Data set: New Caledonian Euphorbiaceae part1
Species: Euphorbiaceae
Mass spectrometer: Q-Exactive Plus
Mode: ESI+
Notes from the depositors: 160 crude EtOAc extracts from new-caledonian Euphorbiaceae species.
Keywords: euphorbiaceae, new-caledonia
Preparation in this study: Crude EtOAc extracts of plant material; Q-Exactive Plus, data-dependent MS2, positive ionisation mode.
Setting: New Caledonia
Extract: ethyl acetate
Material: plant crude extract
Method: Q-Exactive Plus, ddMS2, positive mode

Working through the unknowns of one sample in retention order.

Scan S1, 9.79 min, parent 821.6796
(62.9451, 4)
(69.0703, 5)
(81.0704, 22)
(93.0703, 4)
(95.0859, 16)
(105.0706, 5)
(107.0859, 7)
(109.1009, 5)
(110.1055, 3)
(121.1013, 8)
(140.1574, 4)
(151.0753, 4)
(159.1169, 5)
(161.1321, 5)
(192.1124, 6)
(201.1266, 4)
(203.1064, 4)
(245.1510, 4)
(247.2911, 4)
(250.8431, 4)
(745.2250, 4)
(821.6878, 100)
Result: Fragments with one fitting formula: 161.1321 C12H17+, 159.1169 C12H15+, 109.1009 C8H13+, 107.0859 C8H11+, 95.0859 C7H11+, 93.0703 C7H9+, 81.0704 C6H9+, 69.0703 C5H9+.

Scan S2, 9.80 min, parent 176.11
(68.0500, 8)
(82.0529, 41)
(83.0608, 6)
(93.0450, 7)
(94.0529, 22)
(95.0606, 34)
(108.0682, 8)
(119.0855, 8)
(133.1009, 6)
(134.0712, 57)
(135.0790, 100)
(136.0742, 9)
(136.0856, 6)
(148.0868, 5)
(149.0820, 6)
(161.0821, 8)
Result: Unknown.

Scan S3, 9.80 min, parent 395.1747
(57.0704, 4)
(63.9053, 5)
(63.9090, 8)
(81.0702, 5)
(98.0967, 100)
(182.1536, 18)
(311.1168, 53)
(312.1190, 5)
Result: Fragments with one fitting formula: 98.0967 C6H12N+.

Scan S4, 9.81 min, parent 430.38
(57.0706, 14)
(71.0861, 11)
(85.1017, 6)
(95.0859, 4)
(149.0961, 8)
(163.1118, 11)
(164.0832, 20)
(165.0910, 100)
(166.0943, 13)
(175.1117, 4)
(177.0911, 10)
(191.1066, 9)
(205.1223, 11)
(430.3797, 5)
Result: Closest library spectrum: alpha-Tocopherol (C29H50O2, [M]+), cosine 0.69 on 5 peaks; too weak to name it. Fragments with one fitting formula: 163.1118 C11H15O+, 149.0961 C10H13O+, 85.1017 C6H13+, 71.0861 C5H11+.

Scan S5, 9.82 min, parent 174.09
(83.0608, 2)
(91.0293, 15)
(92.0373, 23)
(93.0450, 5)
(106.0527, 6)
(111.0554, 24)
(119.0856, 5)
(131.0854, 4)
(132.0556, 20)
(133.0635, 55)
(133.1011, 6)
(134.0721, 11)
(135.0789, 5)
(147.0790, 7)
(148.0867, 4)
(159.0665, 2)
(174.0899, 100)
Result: Fragments with one fitting formula: 132.0556 C7H6N3+, 131.0854 C10H11+, 119.0856 C9H11+.

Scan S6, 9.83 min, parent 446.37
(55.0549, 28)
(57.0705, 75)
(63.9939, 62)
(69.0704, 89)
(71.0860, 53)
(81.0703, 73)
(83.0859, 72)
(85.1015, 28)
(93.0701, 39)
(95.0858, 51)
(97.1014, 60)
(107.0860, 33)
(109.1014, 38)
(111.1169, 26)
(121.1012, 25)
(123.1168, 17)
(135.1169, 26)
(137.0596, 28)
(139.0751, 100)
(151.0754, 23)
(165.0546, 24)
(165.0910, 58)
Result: Fragments with one fitting formula: 111.1169 C8H15+, 109.1014 C8H13+, 107.0860 C8H11+, 97.1014 C7H13+, 95.0858 C7H11+, 93.0701 C7H9+, 85.1015 C6H13+, 83.0859 C6H11+, 81.0703 C6H9+, 71.0860 C5H11+, 69.0704 C5H9+, 55.0549 C4H7+.

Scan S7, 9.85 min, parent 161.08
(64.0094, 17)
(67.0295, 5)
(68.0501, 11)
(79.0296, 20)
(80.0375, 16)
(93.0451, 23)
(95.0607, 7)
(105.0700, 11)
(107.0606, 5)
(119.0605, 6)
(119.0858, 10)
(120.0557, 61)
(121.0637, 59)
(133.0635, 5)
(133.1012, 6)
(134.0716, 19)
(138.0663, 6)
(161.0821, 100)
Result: Fragments with one fitting formula: 107.0606 C6H7N2+, 95.0607 C5H7N2+, 93.0451 C5H5N2+, 79.0296 C4H3N2+, 67.0295 C3H3N2+.

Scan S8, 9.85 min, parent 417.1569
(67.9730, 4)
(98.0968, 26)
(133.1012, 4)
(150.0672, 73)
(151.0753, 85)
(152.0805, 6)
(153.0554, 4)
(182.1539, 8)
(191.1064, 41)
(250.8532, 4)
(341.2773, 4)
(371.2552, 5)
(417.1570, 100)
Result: Fragments with one fitting formula: 98.0968 C6H12N+.
